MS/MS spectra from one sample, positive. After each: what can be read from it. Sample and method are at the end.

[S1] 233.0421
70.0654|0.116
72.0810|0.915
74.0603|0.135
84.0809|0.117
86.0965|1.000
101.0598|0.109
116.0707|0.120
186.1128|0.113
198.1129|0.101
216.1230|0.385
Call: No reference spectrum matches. Formula: undetermined. Fragments with one fitting formula: 116.0707 C5H10NO2+, 84.0809 C5H10N+, 74.0603 C3H8NO+, 72.0810 C4H10N+, 70.0654 C4H8N+. Retention 0.3 min.

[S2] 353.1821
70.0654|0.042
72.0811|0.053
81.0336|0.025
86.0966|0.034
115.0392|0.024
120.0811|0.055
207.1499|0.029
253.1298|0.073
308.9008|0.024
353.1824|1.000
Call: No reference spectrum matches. Ranked ion formulas (unconfirmed): C16H25N4O5+ 0.09. Fragments with one fitting formula: 120.0811 C8H10N+, 115.0392 C5H7O3+, 86.0966 C5H12N+, 81.0336 C5H5O+, 72.0811 C4H10N+, 70.0654 C4H8N+. Often a marker: 120.0811 (phenylalanine immonium), 86.0966 (leucine or isoleucine immonium), 70.0654 (proline immonium); isomers are possible. Retention 1.1 min.

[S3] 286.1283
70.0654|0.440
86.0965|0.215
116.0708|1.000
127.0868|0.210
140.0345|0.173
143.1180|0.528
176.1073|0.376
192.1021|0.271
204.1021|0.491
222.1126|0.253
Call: Likely formula C13H19NO6 ([M+H]+, ion C13H20NO6+). Likely class: Carboxylic acids and derivatives. Confidence 0.82. Retention 1.6 min.
Fragment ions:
  222.1126 = C12H16NO3+
  204.1021 = C12H14NO2+
  192.1021 = C11H14NO2+
  176.1073 = C11H14NO+
  140.0345 = C6H6NO3+
  116.0708 = C5H10NO2+
  86.0965 = C5H12N+
  70.0654 = C4H8N+

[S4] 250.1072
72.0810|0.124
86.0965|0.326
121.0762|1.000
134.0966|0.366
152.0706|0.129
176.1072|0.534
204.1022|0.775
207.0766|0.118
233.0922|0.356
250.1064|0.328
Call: Ion formula probably C13H16NO4+. Confidence 0.76. Retention 1.6 min.
Fragment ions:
  250.1064 = precursor
  204.1022 = C12H14NO2+
  176.1072 = C11H14NO+
  152.0706 = C8H10NO2+
  134.0966 = C9H12N+
  86.0965 = C5H12N+
  72.0810 = C4H10N+

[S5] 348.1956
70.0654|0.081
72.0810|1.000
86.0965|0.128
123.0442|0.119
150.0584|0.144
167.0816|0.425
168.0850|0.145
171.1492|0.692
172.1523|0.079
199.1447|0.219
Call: [M+H]+ of C15H29N3O4S; a weak lead is Val-Val-Met, CSCCC(NC(=O)C(NC(=O)C(N)C(C)C)C(C)C)C(=O)O or something close to it. Confidence 0.52. Retention 1.9 min.
Fragment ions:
  199.1447 = C10H19N2O2+
  171.1492 = C9H19N2O+
  167.0816 = C8H11N2O2+
  150.0584 = C5H12NO2S+
  123.0442 = C7H7O2+
  86.0965 = C5H12N+
  72.0810 = C4H10N+
  70.0654 = C4H8N+
Candidates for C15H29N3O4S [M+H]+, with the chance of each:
  Val-Val-Met, CSCCC(NC(=O)C(NC(=O)C(N)C(C)C)C(C)C)C(=O)O, p=0.52
  other, p=0.48

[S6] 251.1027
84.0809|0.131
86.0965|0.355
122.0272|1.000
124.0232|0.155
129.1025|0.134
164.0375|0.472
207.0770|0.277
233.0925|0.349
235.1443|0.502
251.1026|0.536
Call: Likely formula C12H14N2O4 ([M+H]+, ion C12H15N2O4+). Retention 1.9 min.

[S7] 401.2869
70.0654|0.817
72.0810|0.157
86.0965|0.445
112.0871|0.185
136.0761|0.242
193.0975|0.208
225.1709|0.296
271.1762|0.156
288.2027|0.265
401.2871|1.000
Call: Likely formula C18H36N6O4 ([M+H]+, ion C18H37N6O4+). Likely class: Polypeptides. Confidence 0.96. Retention 2.0 min.
Fragment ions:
  401.2871 = precursor
  288.2027 = C12H26N5O3+
  271.1762 = C12H23N4O3+
  225.1709 = C11H21N4O+
  193.0975 = C10H13N2O2+
  136.0761 = C8H10NO+
  112.0871 = C5H10N3+
  86.0965 = C5H12N+
  72.0810 = C4H10N+
  70.0654 = C4H8N+
Candidates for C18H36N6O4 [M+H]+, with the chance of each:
  Arg-Ile-Ile, CCC(C)C(NC(=O)C(NC(=O)C(N)CCCN=C(N)N)C(C)CC)C(=O)O, p=0.08
  Arg-Ile-Leu, CCC(C)C(NC(=O)C(N)CCCN=C(N)N)C(=O)NC(CC(C)C)C(=O)O, p=0.04
  Arg-Leu-Ile, CCC(C)C(NC(=O)C(CC(C)C)NC(=O)C(N)CCCN=C(N)N)C(=O)O, p=0.04
  other, p=0.84

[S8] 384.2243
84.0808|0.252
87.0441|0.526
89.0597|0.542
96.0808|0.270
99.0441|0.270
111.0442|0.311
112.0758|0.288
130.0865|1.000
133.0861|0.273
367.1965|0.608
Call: Ion formula probably C17H30N5O5+. Confidence 0.77. Retention 2.2 min.
Fragment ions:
  367.1965 = C17H27N4O5+
  130.0865 = C6H12NO2+
  112.0758 = C6H10NO+
  111.0442 = C6H7O2+
  99.0441 = C5H7O2+
  96.0808 = C6H10N+
  87.0441 = C4H7O2+
  84.0808 = C5H10N+

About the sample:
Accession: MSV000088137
